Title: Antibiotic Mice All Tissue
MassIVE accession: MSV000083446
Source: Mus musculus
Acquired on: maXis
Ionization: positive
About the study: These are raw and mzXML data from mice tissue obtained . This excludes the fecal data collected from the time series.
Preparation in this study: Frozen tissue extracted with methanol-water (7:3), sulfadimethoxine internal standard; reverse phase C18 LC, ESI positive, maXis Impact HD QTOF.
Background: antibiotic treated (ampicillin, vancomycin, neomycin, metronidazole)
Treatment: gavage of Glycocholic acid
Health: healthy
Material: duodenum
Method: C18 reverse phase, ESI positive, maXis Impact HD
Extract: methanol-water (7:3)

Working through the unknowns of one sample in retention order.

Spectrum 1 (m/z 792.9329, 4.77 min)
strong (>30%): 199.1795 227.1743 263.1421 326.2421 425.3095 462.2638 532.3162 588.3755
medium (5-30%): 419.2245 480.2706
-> No confident formula. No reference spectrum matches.

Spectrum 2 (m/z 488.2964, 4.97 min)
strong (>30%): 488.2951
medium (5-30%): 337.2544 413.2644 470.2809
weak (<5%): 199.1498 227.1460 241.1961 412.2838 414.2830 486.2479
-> Best ion formula, uncertain: C26H43NNaO6+. A better scan would help confirm this.

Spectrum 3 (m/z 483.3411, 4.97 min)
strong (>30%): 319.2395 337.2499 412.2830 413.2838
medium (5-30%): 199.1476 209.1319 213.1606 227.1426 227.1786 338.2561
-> Tentatively glycocholic acid, CC(CCC(=O)NCC(=O)O)C1CCC2C3C(O)CC4CC(O)CCC4(C)C3CC(O)C12C (C26H43NO6, [M+NH4]+). Class: Steroids and steroid derivatives.
Assigned peaks: 199.1476 C15H19+; 209.1319 C16H17+; 227.1426 C16H19O+; 227.1786 C17H23+; 319.2395 C24H31+ (C2H16N2O6 lost); 337.2499 C24H33O+ (C2H14N2O5 lost); 412.2830 C26H38NO3+ (H9NO3 lost)
Possible structures for C26H43NO6 [M+NH4]+ (probability): glycocholic acid, CC(CCC(=O)NCC(=O)O)C1CCC2C3C(O)CC4CC(O)CCC4(C)C3CC(O)C12C 69%; glycohyocholic acid, CC(CCC(=O)NCC(=O)O)C1CCC2C3C(O)C(O)C4CC(O)CCC4(C)C3CCC12C 6%; CC(CCC(=O)NCC(=O)O)C1CCC2C3(O)CCC4CC(O)CCC4(C)C3CC(O)C12C 3%; other 22%

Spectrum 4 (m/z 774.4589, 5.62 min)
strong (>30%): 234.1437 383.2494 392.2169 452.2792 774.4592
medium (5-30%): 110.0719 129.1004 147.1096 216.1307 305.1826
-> No confident formula. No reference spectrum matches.

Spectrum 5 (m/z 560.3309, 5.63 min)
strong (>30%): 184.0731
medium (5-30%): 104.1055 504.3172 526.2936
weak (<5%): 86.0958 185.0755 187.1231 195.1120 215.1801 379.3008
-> C28H51NO8P+; most likely C28H50NO8P as [M+H]+. No structure assigned. Class: Glycerophospholipids. A better scan would help confirm this.
Assigned peaks: 86.0958 C5H12N+; 184.0731 C5H15NO4P+; 215.1801 C16H23+; 379.3008 C27H39O+ (CH12NO7P lost); 526.2936 C27H45NO7P+ (CH6O lost)

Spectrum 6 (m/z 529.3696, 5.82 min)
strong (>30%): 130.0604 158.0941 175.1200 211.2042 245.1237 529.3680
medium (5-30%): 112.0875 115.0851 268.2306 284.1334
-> No confident formula. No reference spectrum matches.

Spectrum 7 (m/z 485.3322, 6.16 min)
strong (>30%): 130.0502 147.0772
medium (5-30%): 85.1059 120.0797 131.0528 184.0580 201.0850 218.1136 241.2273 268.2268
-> Fragments with one fitting formula: 130.0502 C5H8NO3+, 120.0797 C8H10N+. No confident formula. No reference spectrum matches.

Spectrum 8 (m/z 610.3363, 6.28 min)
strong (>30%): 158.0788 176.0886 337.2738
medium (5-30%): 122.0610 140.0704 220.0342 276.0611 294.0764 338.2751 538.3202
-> Best ion formula, uncertain: C28H53NO11P+.
Assigned peaks: 140.0704 C7H10NO2+; 276.0611 C10H15NO6P+; 294.0764 C17H12NO4+; 337.2738 C21H37O3+
